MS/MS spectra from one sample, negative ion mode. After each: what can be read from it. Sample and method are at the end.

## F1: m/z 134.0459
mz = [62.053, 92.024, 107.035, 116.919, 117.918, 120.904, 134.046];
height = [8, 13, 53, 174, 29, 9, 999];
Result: Tentative composition C4H8NO4-. This scan alone may not settle the call. It comes off at 56 s. Energy setting: 21.5.

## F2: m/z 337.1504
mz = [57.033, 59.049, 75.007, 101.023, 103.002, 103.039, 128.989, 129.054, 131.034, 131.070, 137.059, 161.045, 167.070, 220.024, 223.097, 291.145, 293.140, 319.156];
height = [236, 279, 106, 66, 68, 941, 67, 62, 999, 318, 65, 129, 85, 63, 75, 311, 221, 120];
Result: Tentative composition C14H25O9-. This scan alone may not settle the call. It comes off at 59 s. Energy setting: 21.5.

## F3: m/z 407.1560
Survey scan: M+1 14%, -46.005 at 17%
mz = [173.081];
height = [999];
assignment = ["C8H13O4-"]
Result: Composition C17H27O11-; not identified further. This scan alone may not settle the call. It comes off at 58 s. Energy setting: 21.5.

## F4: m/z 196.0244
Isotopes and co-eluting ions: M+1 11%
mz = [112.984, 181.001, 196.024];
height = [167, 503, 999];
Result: Tentatively 5-Nitrovanillin, COc1cc(C=O)cc([N+](=O)[O-])c1O (C8H7NO5, [M-H]-). It comes off at 54 s. Energy setting: 21.5.
Ranked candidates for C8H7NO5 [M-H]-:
- 5-Nitrovanillin, COc1cc(C=O)cc([N+](=O)[O-])c1O: 63%
- something else: 37%

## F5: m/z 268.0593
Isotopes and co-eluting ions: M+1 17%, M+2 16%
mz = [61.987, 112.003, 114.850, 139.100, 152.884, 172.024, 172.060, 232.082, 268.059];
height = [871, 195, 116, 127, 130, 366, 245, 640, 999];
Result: Tentative composition C9H15ClNO6-. It comes off at 56 s. Energy setting: 21.5.

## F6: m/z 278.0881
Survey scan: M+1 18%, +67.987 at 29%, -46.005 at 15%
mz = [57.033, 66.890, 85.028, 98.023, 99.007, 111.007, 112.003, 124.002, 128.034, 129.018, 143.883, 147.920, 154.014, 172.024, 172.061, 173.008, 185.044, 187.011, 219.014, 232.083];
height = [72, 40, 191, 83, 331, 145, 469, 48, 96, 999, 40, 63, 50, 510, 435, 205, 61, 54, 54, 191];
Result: Composition C10H16NO8-; not identified further. It comes off at 56 s. Energy setting: 21.5.

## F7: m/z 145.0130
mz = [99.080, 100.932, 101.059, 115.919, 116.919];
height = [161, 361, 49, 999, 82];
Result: Reads as inorganic or metal-containing ion. The spectrum may be mixed. It comes off at 59 s. Energy setting: 21.5.

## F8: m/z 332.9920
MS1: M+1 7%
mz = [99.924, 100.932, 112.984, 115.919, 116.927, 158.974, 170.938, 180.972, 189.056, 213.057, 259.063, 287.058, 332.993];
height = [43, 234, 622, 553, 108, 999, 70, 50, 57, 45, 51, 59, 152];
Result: Reads as inorganic or metal-containing ion. It comes off at 58 s. Energy setting: 21.5.

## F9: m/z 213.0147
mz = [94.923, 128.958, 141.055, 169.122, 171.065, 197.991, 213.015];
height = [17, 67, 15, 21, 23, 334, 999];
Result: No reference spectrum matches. Tentative formulas, best first: C10H10ClOS- 0.80. If right, neutral C10H11ClOS, [M-H]-. It comes off at 56 s. Energy setting: 21.5.

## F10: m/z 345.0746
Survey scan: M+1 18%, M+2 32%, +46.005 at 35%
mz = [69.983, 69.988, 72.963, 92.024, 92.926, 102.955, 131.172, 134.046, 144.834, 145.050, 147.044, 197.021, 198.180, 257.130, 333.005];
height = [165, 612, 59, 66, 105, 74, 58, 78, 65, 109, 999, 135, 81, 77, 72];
assignment = ["", "", "", "", "", "", "", "", "", "C6H9O4-", "C9H7O2- (loss of C6H11ClO5)", "C6H10ClO5- (loss of C9H8O2)", "", "", ""]
Result: [M+Cl]- of C15H18O7; probably 1-O-trans-cinnamoyl-beta-D-glucopyranose, O=C(C=Cc1ccccc1)OC1OC(CO)C(O)C(O)C1O or a near isomer. This scan alone may not settle the call. It comes off at 55 s. Energy setting: 21.5.
Ranked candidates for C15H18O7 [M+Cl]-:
- 1-O-trans-cinnamoyl-beta-D-glucopyranose, O=C(C=Cc1ccccc1)OC1OC(CO)C(O)C(O)C1O: 70%
- something else: 30%

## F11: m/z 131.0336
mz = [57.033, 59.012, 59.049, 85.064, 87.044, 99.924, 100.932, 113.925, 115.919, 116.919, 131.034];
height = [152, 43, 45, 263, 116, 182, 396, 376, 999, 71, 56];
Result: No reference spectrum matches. Formula: undetermined. The spectrum may be mixed. It comes off at 58 s. Energy setting: 21.5.

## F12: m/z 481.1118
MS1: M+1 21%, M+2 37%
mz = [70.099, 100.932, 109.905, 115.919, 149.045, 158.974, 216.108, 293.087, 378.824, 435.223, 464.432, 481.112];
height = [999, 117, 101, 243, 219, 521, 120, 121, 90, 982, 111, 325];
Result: Tentative composition C19H26ClO12-. This scan alone may not settle the call. Some main peaks are unassigned, so the spectrum may be mixed. It comes off at 57 s. Energy setting: 21.5.

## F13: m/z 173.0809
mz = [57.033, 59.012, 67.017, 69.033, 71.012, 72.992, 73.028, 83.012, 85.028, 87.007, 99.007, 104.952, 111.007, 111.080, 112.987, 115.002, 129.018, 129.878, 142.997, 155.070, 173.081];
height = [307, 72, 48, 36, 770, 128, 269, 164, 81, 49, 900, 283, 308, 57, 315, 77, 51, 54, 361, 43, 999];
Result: Reads as inorganic or metal-containing ion. This scan alone may not settle the call. The spectrum may be mixed. It comes off at 55 s. Energy setting: 21.5.

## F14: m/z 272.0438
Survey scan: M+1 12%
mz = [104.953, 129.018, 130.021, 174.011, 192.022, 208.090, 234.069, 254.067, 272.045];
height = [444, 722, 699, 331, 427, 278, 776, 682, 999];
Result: Reads as inorganic or metal-containing ion. This scan alone may not settle the call. It comes off at 53 s. Energy setting: 21.5.

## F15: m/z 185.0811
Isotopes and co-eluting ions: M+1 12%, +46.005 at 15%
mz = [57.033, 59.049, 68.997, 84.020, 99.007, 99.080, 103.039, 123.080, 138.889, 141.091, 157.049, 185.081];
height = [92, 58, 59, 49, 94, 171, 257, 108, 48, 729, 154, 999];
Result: Likely formula C9H14O4 ([M-H]-, ion C9H13O4-). It comes off at 58 s. Energy setting: 21.5.

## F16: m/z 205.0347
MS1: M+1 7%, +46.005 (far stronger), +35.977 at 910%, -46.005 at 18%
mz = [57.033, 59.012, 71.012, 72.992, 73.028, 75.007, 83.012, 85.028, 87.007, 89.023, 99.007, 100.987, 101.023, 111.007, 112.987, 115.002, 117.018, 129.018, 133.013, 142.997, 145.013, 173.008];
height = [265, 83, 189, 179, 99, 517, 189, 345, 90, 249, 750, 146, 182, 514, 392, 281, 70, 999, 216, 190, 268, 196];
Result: Tentative composition C7H9O7-. This ion alone may not settle the call. Some main peaks are unassigned, so the spectrum may be mixed. It comes off at 55 s. Energy setting: 21.5.

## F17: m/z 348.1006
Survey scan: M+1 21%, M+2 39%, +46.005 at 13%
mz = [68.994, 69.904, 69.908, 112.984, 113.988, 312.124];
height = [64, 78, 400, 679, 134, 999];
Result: Tentative composition C18H19ClNO4-. It comes off at 56 s. Energy setting: 21.5.

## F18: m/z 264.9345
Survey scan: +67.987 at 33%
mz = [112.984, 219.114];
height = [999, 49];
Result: Likely salt cluster ion: C4H4O8Na2K-. It comes off at 55 s. Energy setting: 21.5.

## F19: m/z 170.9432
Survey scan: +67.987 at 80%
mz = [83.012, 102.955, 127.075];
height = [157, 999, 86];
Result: Reads as inorganic or metal-containing ion. It comes off at 54 s. Energy setting: 21.5.

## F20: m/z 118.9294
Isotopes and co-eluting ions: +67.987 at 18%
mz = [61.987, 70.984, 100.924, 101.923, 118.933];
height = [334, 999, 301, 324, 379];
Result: Reads as inorganic or metal-containing ion. It comes off at 55 s. Energy setting: 21.5.

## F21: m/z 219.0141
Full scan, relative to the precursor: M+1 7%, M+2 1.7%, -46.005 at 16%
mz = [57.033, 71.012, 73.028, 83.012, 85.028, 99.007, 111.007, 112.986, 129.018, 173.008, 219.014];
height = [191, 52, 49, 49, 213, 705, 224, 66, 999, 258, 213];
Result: Tentative composition C7H7O8-. This ion alone may not settle the call. It comes off at 58 s. Energy setting: 21.5.

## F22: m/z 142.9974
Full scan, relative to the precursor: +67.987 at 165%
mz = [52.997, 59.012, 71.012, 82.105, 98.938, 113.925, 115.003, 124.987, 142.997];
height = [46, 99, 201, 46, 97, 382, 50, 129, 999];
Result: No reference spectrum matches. Formula: undetermined. Neutral losses: H2O to 124.987, CO to 115.003. It comes off at 57 s. Energy setting: 21.5.

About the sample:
Sample origin: Solanum lycopersicum
Mass spectrometer: Thermo Q Exactive Plus Orbitrap
Study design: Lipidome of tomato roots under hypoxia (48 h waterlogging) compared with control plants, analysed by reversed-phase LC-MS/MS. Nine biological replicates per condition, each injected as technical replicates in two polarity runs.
Strain: Moneymaker
Treatment: hypoxia (48 h waterlogging)
Material: roots
Method: C30 reversed phase, negative mode
Extract: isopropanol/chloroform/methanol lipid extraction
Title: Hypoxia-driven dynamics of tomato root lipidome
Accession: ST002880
